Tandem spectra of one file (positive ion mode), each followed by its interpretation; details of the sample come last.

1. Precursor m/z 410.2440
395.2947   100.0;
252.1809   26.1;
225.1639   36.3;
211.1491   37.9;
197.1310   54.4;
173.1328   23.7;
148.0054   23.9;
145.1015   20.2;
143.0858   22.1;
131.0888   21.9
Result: By mass alone: 173.1328 C13H17+, 145.1015 C11H13+, 143.0858 C11H11+. Formula: undetermined. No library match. Retention time: 400 s.

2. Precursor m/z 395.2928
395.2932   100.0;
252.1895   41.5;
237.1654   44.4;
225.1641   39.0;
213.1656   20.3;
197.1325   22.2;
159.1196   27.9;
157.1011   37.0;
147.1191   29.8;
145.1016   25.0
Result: By mass alone: 157.1011 C12H13+, 145.1016 C11H13+. Formula: undetermined. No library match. Retention time: 348 s.

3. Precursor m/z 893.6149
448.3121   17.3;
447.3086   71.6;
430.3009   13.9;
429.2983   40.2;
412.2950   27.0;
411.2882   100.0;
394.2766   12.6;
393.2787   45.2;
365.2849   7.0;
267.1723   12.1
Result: Best ion formula, uncertain: C54H85O10+. Another ion of the same compound would help confirm this. (p = 0.72). Retention time: 320 s.
Assigned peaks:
267.1723 = C19H23O+
365.2849 = C26H37O+
393.2787 = C27H37O2+
411.2882 = C27H39O3+
412.2950 = C27H40O3+•
429.2983 = C27H41O4+
447.3086 = C27H43O5+

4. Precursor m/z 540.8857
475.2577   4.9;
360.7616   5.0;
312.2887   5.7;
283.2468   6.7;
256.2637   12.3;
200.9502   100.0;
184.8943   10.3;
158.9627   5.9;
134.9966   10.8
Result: Reads as inorganic or metal-containing ion. A better scan would help confirm this. (p = 0.56). Retention time: 504 s.

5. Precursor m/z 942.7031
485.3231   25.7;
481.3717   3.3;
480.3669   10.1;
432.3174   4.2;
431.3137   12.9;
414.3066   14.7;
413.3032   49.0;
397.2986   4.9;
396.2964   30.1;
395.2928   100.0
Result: Best ion formula, uncertain: C56H96NO10+. Another ion of the same compound would help confirm this. (p = 0.79). Retention time: 370 s.
Assigned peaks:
395.2928 = C27H39O2+
413.3032 = C27H41O3+
431.3137 = C27H43O4+
480.3669 = C28H50NO5+
485.3231 = C30H45O5+

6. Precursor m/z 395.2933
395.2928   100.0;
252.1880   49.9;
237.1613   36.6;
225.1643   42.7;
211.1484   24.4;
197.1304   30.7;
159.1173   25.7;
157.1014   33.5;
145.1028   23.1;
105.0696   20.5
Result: By mass alone: 159.1173 C12H15+, 157.1014 C12H13+, 105.0696 C8H9+. Formula: undetermined. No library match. Retention time: 403 s.

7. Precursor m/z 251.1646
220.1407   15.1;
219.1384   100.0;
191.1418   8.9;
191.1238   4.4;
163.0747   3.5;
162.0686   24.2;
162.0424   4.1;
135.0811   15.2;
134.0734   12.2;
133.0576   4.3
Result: Losses from the precursor: CH4O to 219.1384. Tentative formulas, best first: C15H23O3+ 0.68. The first would be C15H22O3 as [M+H]+. Under C15H23O3+: main product ions: 219.1384 C14H19O2+, 191.1418 C13H19O+, 135.0811 C9H11O+. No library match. Retention time: 409 s.

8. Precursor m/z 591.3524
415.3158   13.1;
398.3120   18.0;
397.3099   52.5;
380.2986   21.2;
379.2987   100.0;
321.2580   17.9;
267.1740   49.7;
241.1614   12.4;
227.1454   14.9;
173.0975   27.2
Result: Best ion formula, uncertain: C33H51O9+. (p = 0.54). Retention time: 319 s.
Assigned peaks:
267.1740 = C19H23O+
321.2580 = C24H33+
379.2987 = C27H39O+
397.3099 = C27H41O2+

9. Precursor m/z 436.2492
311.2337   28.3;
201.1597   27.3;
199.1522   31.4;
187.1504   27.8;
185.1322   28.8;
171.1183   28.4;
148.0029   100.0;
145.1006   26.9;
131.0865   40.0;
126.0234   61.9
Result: Tentatively the lipid FA 22:6 amide of taurine (C24H37NO4S, [M+H]+). (p = 0.76). Retention time: 378 s.
Assigned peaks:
145.1006 = C11H13+
185.1322 = C14H17+
187.1504 = C11H23S+
199.1522 = C12H23S+

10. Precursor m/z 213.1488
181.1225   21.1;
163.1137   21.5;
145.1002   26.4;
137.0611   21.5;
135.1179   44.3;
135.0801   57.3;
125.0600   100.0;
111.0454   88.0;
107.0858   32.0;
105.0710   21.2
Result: Losses from the precursor: CH4O to 181.1225. By mass alone: 145.1002 C11H13+, 125.0600 C7H9O2+, 107.0858 C8H11+. Formula: undetermined. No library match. Retention time: 325 s.

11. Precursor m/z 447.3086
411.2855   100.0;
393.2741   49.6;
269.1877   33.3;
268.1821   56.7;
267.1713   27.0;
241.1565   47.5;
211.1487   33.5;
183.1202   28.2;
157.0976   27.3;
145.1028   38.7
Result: Best ion formula, uncertain: C27H43O5+. A better scan would help confirm this. Retention time: 324 s.

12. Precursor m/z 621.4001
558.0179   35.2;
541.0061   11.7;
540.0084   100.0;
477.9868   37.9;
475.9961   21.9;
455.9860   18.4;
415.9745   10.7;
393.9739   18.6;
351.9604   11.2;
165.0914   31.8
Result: Best ion formula, uncertain: C35H57O9+. A better scan would help confirm this. Much of the strong signal is not assigned to this ion. Retention time: 388 s.

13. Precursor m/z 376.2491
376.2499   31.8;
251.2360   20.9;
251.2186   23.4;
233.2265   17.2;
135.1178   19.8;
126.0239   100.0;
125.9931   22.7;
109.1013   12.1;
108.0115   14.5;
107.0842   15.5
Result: Best ion formula, uncertain: C19H38NO4S+. Much of the strong signal is not assigned to this ion. Retention time: 369 s.

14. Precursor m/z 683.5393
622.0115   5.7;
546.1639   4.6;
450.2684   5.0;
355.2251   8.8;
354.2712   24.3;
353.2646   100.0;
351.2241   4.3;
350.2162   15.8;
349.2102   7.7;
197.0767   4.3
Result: The ion is C38H76NaO8+. A better scan would help confirm this. (p = 0.95). Retention time: 426 s.
Assigned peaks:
353.2646 = C19H38NaO4+

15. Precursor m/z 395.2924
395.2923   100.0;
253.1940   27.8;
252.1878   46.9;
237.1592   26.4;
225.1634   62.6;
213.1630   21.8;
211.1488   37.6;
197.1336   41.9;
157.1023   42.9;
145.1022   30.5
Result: Best ion formula, uncertain: C27H39O2+. Retention time: 313 s.

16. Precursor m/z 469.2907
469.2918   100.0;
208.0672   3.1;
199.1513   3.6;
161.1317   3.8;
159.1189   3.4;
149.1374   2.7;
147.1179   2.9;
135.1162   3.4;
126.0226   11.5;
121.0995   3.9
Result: By mass alone: 161.1317 C12H17+, 135.1162 C10H15+. Formula: undetermined. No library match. Retention time: 320 s.

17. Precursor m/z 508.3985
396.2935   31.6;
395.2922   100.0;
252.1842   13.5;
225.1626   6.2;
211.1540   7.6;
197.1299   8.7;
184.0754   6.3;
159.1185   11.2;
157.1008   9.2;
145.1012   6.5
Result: By mass alone: 157.1008 C12H13+, 145.1012 C11H13+. Formula: undetermined. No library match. Retention time: 400 s.

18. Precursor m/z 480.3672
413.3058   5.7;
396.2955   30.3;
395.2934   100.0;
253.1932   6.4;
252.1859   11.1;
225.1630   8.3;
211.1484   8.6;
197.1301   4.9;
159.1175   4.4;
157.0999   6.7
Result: Best ion formula, uncertain: C28H50NO5+. (p = 0.54). Retention time: 369 s.
Assigned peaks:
157.0999 = C12H13+
159.1175 = C12H15+
211.1484 = C16H19+
225.1630 = C17H21+
252.1859 = C19H24+•
253.1932 = C19H25+
395.2934 = C27H39O2+ loss of CH11NO3
413.3058 = C27H41O3+ loss of CH9NO2

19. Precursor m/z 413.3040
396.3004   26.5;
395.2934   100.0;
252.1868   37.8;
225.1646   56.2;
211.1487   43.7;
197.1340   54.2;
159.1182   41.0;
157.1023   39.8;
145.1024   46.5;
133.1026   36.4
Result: Losses from the precursor: H2O to 395.2934. Formula: undetermined. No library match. Retention time: 373 s.

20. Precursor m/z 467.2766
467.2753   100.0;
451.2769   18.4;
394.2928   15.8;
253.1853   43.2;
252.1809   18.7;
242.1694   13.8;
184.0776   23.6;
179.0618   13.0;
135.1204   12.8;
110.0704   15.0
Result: By mass alone: 110.0704 C5H8N3+. Possible markers: 110.0704 (histidine immonium). Formula: undetermined. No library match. Retention time: 332 s.

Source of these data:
Source given for the study: animalia
MS platform: maXis
Preparation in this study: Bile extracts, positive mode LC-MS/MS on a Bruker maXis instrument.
Method: positive mode LC-MS/MS, maXis
Material: bile
Title: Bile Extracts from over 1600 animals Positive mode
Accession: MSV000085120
